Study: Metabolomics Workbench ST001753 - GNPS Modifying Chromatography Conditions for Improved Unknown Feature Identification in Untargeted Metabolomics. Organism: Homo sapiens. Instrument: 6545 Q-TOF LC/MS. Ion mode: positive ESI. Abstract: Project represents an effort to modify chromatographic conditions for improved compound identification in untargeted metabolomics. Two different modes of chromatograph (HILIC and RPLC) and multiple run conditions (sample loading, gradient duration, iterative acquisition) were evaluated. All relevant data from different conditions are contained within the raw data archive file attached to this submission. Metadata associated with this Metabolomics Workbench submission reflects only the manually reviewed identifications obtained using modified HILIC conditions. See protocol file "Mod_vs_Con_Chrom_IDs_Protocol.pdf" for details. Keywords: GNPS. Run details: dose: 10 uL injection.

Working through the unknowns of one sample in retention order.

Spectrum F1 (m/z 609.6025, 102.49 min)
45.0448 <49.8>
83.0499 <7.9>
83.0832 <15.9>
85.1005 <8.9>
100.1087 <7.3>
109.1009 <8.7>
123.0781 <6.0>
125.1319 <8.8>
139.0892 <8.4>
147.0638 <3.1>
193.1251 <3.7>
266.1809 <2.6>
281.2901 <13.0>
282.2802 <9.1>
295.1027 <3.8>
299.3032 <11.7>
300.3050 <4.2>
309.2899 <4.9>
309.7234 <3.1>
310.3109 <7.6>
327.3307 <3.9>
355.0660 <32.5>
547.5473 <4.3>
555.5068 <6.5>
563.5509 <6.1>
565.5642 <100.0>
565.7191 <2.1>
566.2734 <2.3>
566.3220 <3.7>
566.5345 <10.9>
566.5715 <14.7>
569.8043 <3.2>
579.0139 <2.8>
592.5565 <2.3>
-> Fragments with one fitting formula: 125.1319 C9H17+, 109.1009 C8H13+, 85.1005 C6H13+.

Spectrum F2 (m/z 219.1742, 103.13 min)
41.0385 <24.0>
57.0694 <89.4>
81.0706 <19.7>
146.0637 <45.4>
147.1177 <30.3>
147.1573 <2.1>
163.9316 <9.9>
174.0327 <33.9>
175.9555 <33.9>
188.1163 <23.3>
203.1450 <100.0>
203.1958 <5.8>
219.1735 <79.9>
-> Ion formula probably C15H23O+.

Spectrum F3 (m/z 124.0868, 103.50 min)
42.0339 <73.6> [C2H4N+ (loss of C4H6N2)]
43.0175 <8.8>
56.0485 <19.3> [C3H6N+ (loss of C3H4N2)]
77.0386 <15.2>
79.0542 <4.9>
81.0554 <12.8>
83.0607 <84.9> [C4H7N2+ (loss of C2H3N)]
84.0416 <2.5>
94.0733 <13.7>
96.0404 <6.7>
106.0655 <7.0>
107.0614 <19.1>
108.0425 <9.0>
124.0865 <100.0> [C6H10N3+ (precursor)]
-> Ion formula C6H10N3+; adduct and structure open. This scan alone may not settle the call. Estimated probability 0.96.

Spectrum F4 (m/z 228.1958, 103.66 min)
55.0543 <57.3> [C4H7+ (loss of C9H19NO2)]
56.0482 <4.8>
59.0474 <4.7>
67.0540 <37.2> [C5H7+ (loss of C8H19NO2)]
69.0697 <24.3> [C5H9+ (loss of C8H17NO2)]
81.0694 <100.0> [C6H9+ (loss of C7H17NO2)]
81.1077 <2.1>
83.0861 <60.8> [C6H11+ (loss of C7H15NO2)]
93.0641 <2.8>
95.0847 <37.1> [C7H11+ (loss of C6H15NO2)]
97.1001 <16.0> [C7H13+ (loss of C6H13NO2)]
99.0773 <6.7>
109.0634 <12.1>
109.0999 <33.3>
119.0824 <7.7>
129.0862 <11.7>
130.0642 <9.1>
133.0976 <2.5>
137.0924 <9.6>
139.0743 <21.0>
151.1503 <17.7>
151.1749 <4.3>
175.1103 <17.3>
175.1452 <11.9>
200.1131 <7.1>
212.0688 <15.8>
-> Ion formula C13H26NO2+; adduct and structure open. This scan alone may not settle the call. Estimated probability 0.98.

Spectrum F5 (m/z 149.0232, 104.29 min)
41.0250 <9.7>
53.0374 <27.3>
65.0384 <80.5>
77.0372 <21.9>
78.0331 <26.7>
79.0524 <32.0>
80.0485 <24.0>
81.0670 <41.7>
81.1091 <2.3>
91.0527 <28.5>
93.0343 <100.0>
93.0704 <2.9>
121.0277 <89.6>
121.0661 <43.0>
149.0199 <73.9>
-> Losses from the precursor: CO to 121.0277.

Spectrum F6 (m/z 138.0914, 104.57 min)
41.0390 <8.4> [C3H5+ (loss of C5H7NO)]
42.0331 <4.1> [C2H4N+ (loss of C6H8O)]
67.0526 <2.8>
80.0619 <2.4>
91.0497 <3.8>
93.0686 <15.6>
94.0652 <12.0> [C6H8N+ (loss of C2H4O)]
95.0718 <17.7>
96.0815 <4.5> [C6H10N+ (loss of C2H2O)]
103.0527 <5.5>
106.0645 <10.0> [C7H8N+ (loss of CH4O)]
108.0781 <2.7>
109.0526 <3.7>
120.0793 <6.3>
121.0877 <74.7> [C8H11N+•]
121.1381 <2.0>
123.0655 <2.5>
138.0915 <100.0> [C8H12NO+ (precursor)]
-> Ion C8H12NO+, likely [M+H]+ of C8H11NO; structure open. Estimated probability 0.85.

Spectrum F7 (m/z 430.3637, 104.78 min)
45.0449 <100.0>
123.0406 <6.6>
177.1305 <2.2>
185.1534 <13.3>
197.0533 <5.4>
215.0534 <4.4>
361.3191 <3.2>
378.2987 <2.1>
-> Ranked ion formulas (unconfirmed): C23H48N3O4+ (72% of fragment height). Top candidate: [M+H]+ of C23H47N3O4. Assuming C23H48N3O4+: fragments: 185.1534 C11H21O2+, 123.0406 C2H7N2O4+.

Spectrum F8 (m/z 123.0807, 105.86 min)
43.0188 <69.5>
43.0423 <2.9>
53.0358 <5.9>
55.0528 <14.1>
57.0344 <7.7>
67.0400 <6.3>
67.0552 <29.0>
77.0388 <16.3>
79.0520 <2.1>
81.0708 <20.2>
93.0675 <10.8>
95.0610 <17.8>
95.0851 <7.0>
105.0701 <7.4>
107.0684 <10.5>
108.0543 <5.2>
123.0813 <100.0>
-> Ion formula C8H11O+; adduct and structure open. This scan alone may not settle the call.

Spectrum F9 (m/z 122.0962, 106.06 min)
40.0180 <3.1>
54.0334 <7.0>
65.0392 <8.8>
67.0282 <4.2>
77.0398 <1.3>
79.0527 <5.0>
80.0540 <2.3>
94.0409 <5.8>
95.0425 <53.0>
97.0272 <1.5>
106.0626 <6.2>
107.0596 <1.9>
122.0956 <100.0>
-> Ion C8H12N+, likely [M+H]+ of C8H11N; structure open.

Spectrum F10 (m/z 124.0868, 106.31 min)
42.0339 <65.7> [C2H4N+ (loss of C4H6N2)]
43.0281 <5.9>
55.0541 <4.4> [C4H7+ (loss of C2H3N3)]
66.0346 <15.3> [C4H4N+ (loss of C2H6N2)]
68.0560 <6.1>
79.0526 <3.6>
81.0561 <6.0>
83.0603 <46.5> [C4H7N2+ (loss of C2H3N)]
96.0508 <5.4>
106.0644 <10.9>
107.0667 <11.7>
124.0869 <100.0> [C6H10N3+ (precursor)]
-> Ion formula C6H10N3+; adduct and structure open. This scan alone may not settle the call. Estimated probability 0.98.

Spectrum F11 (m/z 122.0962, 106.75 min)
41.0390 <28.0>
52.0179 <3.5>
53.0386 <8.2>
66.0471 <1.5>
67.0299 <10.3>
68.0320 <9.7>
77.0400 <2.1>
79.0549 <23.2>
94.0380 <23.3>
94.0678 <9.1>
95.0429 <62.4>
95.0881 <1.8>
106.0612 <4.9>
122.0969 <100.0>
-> Ion formula C8H12N+; adduct and structure open.

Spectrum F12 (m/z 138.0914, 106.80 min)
41.0393 <4.7> [C3H5+ (loss of C5H7NO)]
42.0341 <4.0> [C2H4N+ (loss of C6H8O)]
55.0536 <1.9>
67.0529 <2.1>
78.0455 <1.6>
79.0542 <3.0> [C6H7+ (loss of C2H5NO)]
83.0570 <1.3>
91.0531 <4.3>
93.0708 <3.7>
95.0734 <10.9>
96.0785 <1.7>
106.0635 <2.0>
109.0631 <2.4>
110.0937 <6.2>
120.0805 <2.8> [C8H10N+ (loss of H2O)]
121.0886 <57.8> [C8H11N+•]
138.0909 <100.0> [C8H12NO+ (precursor)]
-> Ion C8H12NO+, likely [M+H]+ of C8H11NO; structure open. Estimated probability 0.73.
Chance of each structure: 2,4,6-Trimethylpyridine 1-oxide, Cc1cc(C)[n+]([O-])c(C)c1 as [M+H]+ 25% | 1-hydroxy-2,4,5-trimethylpyridin-1-ium, Cc1cc(C)[n+](O)cc1C as [M]+ 13% | 1-hydroxy-2,3,6-trimethylpyridin-1-ium, Cc1ccc(C)[n+](O)c1C as [M]+ 9% | 1-hydroxy-2,3,4-trimethylpyridin-1-ium, Cc1cc[n+](O)c(C)c1C as [M]+ 7% | 2,3,5-trimethyl-1-oxidopyridin-1-ium, Cc1cc(C)c(C)[n+]([O-])c1 as [M+H]+ 4% | none of these 42%

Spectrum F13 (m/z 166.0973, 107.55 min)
57.0552 <8.5>
71.0597 <10.3> [C3H7N2+ (loss of C5H5NO)]
79.0527 <5.9>
83.0594 <3.1>
107.0590 <14.8>
120.0798 <23.1>
122.0697 <20.4>
123.0783 <31.8> [C6H9N3+•]
124.0873 <100.0> [C6H10N3+ (loss of C2H2O)]
149.0779 <3.2>
166.0940 <5.4>
-> Ion C8H12N3O+, likely [M+H]+ of C8H11N3O; structure open. Estimated probability 0.89.
Chance of each structure for C8H11N3O [M+H]+: N-(2,3-diaminophenyl)acetamide, CC(=O)Nc1cccc(N)c1N (in silico) 6% | CC(=O)Nc1cc(C)cc(N)n1 (in silico) 4% | CC(=O)Nc1ccc(C)c(N)n1 (in silico) 3% | none of these 87%

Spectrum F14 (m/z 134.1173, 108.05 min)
44.0498 <10.0> [C2H6N+ (loss of C4H10O2)]
45.0331 <18.1> [C2H5O+ (loss of C4H11NO)]
54.0337 <4.3> [C3H4N+ (loss of C3H12O2)]
56.0505 <4.0>
64.9265 <5.8>
72.0811 <3.5>
77.0376 <5.8>
79.0526 <6.5>
80.0485 <9.2>
86.0961 <100.0> [C5H12N+ (loss of CH4O2)]
107.0577 <2.7>
116.1079 <6.1>
-> Ion C6H16NO2+, likely [M+H]+ of C6H15NO2; structure open. Estimated probability 0.88.

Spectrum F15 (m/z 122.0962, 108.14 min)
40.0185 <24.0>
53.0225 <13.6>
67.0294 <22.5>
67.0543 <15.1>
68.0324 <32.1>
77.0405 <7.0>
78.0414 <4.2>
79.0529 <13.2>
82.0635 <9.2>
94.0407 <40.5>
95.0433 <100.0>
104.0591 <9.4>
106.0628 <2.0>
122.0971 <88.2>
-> Ion C8H12N+, likely [M+H]+ of C8H11N; structure open.

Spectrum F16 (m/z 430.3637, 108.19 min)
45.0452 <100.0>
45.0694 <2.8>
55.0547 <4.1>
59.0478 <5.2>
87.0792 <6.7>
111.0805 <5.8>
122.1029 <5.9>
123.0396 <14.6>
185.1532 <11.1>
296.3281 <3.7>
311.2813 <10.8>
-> Ranked ion formulas (unconfirmed): C23H48N3O4+ (85% of fragment height). Top candidate: [M+H]+ of C23H47N3O4. Assuming C23H48N3O4+: main product ions: 185.1532 C11H21O2+, 123.0396 C2H7N2O4+, 111.0805 C7H11O+, 55.0547 C4H7+.
